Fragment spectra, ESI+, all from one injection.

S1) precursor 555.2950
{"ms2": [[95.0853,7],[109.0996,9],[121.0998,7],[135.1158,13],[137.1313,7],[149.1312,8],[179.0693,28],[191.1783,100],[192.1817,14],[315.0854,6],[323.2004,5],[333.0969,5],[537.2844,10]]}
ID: Small ions: 149.1312 C11H17+, 137.1313 C10H17+, 135.1158 C10H15+, 121.0998 C9H13+, 109.0996 C8H13+, 95.0853 C7H11+. Ranked ion formulas (unconfirmed): C33H39N4O4+ 0.12. tR 5.0 min.

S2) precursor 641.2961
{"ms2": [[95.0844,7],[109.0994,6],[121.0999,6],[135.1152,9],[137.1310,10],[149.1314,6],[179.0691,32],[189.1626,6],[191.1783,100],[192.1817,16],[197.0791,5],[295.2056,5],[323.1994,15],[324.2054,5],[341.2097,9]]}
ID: Small ions: 149.1314 C11H17+, 137.1310 C10H17+, 135.1152 C10H15+, 121.0999 C9H13+, 95.0844 C7H11+. Ranked ion formulas (unconfirmed): C30H50NaO11S+ 0.28; C36H41N4O7+ 0.14. tR 5.1 min.

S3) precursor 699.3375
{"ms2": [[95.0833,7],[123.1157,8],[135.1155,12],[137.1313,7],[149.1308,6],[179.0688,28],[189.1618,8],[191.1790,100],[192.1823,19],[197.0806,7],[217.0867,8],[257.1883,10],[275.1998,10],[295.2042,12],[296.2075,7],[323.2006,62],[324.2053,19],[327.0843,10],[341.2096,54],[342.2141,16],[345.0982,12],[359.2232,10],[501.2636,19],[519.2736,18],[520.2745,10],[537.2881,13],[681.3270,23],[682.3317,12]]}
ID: Losses from the precursor: C6H12O6 to 519.2736. Small ions: 149.1308 C11H17+, 137.1313 C10H17+, 135.1155 C10H15+, 123.1157 C9H15+. tR 5.1 min.

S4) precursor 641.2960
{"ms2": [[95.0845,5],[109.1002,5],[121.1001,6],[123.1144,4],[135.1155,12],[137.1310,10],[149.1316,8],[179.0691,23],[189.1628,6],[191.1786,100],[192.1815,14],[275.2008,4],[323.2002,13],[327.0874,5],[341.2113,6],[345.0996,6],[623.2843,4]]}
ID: Small ions: 149.1316 C11H17+, 137.1310 C10H17+, 135.1155 C10H15+, 121.1001 C9H13+. tR 5.1 min.

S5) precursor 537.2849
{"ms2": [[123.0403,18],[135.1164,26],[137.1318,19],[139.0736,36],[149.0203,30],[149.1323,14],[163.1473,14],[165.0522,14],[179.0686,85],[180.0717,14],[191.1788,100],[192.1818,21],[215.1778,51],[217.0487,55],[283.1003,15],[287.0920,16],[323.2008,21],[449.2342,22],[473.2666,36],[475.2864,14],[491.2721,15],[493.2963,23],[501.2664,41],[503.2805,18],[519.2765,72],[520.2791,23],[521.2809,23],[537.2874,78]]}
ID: Losses from the precursor: CH2O2 + H2O to 473.2666. Small ions: 163.1473 C12H19+, 137.1318 C10H17+, 135.1164 C10H15+. tR 5.2 min.

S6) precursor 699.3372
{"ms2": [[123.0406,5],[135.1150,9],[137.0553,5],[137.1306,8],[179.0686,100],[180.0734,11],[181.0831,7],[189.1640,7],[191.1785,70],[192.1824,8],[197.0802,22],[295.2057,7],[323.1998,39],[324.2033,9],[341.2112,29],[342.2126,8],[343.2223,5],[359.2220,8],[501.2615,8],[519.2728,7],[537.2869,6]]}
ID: Small ions: 137.1306 C10H17+, 135.1150 C10H15+. Ranked ion formulas (unconfirmed): C33H56NaO12S+ 0.24. tR 5.2 min.

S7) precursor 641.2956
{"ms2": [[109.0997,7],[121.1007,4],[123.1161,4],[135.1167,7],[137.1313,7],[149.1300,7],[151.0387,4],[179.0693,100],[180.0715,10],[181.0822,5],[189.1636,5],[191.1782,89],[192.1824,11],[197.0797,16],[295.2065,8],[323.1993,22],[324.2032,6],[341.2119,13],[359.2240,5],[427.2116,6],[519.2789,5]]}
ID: Small ions: 137.1313 C10H17+, 135.1167 C10H15+, 109.0997 C8H13+. tR 5.2 min.

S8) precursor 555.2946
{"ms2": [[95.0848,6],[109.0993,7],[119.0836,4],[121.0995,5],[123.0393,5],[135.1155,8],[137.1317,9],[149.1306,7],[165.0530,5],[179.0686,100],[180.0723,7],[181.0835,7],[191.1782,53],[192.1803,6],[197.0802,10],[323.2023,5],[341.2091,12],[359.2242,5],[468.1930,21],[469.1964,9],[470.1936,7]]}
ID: Best ion formula, uncertain: C32H43O8+. This ion alone may not settle the call. (p = 0.73). tR 5.2 min.
Annotated peaks: 95.0848 = C7H11+; 121.0995 = C9H13+; 135.1155 = C10H15+; 137.1317 = C10H17+; 149.1306 = C11H17+; 165.0530 = C9H9O3+; 179.0686 = C10H11O3+; 191.1782 = C14H23+; 197.0802 = C10H13O4+; 323.2023 = C15H31O7+; 341.2091 = C22H29O3+

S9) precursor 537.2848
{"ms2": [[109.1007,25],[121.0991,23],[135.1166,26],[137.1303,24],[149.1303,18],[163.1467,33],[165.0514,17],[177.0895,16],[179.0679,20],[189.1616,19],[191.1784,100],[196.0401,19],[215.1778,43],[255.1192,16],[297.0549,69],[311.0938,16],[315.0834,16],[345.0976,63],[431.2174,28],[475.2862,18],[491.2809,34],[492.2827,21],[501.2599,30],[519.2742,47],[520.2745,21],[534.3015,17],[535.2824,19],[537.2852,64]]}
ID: Losses from the precursor: 2 H2O to 501.2599. Small ions: 163.1467 C12H19+, 135.1166 C10H15+, 109.1007 C8H13+. tR 5.2 min.

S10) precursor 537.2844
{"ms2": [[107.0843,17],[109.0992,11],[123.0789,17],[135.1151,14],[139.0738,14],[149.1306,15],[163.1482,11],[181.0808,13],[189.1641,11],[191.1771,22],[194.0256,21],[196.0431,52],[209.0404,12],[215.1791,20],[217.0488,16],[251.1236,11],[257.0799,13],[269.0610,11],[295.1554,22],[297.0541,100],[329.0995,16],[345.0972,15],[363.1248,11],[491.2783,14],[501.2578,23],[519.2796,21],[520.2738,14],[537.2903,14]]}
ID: Best ion formula, uncertain: C32H41O7+. A better scan would help confirm this. tR 5.2 min.

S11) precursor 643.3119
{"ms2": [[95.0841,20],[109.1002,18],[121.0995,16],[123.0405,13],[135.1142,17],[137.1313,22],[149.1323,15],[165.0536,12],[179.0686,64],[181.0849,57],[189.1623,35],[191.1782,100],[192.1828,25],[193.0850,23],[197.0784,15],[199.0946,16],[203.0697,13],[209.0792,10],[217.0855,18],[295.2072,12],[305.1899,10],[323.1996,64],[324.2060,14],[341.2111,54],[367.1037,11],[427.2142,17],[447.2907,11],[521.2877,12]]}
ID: Small ions: 137.1313 C10H17+, 121.0995 C9H13+, 109.1002 C8H13+, 95.0841 C7H11+. tR 5.3 min.

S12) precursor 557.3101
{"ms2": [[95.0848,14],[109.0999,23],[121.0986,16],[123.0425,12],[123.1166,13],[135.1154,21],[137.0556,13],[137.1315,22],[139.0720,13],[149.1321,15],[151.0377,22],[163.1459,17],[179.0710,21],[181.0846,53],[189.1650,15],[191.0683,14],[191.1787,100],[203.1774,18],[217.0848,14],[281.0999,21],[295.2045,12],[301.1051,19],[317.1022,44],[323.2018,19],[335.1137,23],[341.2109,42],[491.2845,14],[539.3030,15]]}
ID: Best ion formula, uncertain: C32H45O8+. (p = 0.83). tR 5.3 min.
Annotated peaks: 95.0848 = C7H11+; 109.0999 = C8H13+; 123.1166 = C9H15+; 135.1154 = C10H15+; 137.1315 = C10H17+; 149.1321 = C11H17+; 151.0377 = C8H7O3+; 163.1459 = C12H19+; 181.0846 = C10H13O3+; 191.0683 = C11H11O3+; 191.1787 = C14H23+; 203.1774 = C15H23+; 217.0848 = C13H13O3+; 281.0999 = C14H17O6+; 295.2045 = C21H27O+; 301.1051 = C17H17O5+

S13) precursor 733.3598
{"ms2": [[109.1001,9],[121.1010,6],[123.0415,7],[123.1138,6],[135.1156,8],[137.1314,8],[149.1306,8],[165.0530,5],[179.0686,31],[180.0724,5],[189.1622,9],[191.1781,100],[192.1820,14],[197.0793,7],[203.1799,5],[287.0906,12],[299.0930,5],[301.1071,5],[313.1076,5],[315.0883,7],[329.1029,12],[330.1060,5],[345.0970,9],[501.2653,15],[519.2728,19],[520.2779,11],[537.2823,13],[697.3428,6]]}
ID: Small ions: 149.1306 C11H17+, 137.1314 C10H17+, 135.1156 C10H15+, 121.1010 C9H13+, 109.1001 C8H13+. tR 5.3 min.

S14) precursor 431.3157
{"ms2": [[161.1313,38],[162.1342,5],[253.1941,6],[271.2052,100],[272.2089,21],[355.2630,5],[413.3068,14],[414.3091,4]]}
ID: Composition C27H43O4+; not identified further. A better scan would help confirm this. tR 5.3 min.

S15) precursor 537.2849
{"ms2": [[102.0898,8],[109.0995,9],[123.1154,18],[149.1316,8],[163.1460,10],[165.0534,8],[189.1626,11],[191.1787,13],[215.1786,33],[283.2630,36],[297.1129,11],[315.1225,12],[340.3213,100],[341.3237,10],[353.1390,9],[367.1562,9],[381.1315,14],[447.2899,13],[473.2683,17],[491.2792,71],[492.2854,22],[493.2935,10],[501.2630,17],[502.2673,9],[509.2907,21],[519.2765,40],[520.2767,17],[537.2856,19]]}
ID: Best ion formula, uncertain: C32H41O7+. A better scan would help confirm this. tR 5.3 min.

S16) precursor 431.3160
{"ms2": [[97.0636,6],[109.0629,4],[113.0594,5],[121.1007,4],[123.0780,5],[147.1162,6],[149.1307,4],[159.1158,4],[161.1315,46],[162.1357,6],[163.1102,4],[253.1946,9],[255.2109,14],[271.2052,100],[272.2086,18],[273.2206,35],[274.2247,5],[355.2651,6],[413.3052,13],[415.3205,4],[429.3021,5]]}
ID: Composition C27H43O4+; not identified further. A better scan would help confirm this. tR 5.3 min.

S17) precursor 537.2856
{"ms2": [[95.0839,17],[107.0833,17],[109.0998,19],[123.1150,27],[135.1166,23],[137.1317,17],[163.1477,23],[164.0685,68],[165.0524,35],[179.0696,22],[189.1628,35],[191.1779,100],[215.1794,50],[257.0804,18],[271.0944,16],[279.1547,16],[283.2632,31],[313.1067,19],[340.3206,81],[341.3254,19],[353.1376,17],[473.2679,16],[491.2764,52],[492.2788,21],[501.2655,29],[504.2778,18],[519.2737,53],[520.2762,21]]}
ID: Best ion formula, uncertain: C32H41O7+. A better scan would help confirm this. tR 5.3 min.

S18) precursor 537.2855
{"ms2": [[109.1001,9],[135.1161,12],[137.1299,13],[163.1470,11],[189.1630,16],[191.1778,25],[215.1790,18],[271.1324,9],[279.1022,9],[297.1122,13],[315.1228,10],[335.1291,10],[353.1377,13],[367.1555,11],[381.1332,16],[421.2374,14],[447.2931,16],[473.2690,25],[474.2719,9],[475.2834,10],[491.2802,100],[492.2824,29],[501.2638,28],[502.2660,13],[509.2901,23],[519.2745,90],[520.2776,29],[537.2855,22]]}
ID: Best ion formula, uncertain: C32H41O7+. A better scan would help confirm this. tR 5.4 min.

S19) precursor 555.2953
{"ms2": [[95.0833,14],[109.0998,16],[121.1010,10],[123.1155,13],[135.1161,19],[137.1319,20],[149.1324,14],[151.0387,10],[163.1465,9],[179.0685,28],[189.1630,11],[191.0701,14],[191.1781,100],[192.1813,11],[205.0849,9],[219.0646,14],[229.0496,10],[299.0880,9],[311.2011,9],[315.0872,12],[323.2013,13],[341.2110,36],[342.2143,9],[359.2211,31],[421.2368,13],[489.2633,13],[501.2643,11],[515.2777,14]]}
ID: Small ions: 163.1465 C12H19+, 137.1319 C10H17+, 135.1161 C10H15+, 123.1155 C9H15+, 121.1010 C9H13+, 109.0998 C8H13+. tR 5.4 min.

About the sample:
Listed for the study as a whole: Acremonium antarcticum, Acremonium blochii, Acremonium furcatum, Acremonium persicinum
Instrument: impact HD
Preparation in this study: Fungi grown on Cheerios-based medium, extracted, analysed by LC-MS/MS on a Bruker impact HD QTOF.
Medium: Cheerios-based medium
Method: LC-MS/MS, Bruker impact HD
Study: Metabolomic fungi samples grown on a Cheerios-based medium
Tags: Metabolomic, fungi, Microbes, Cheerios
MassIVE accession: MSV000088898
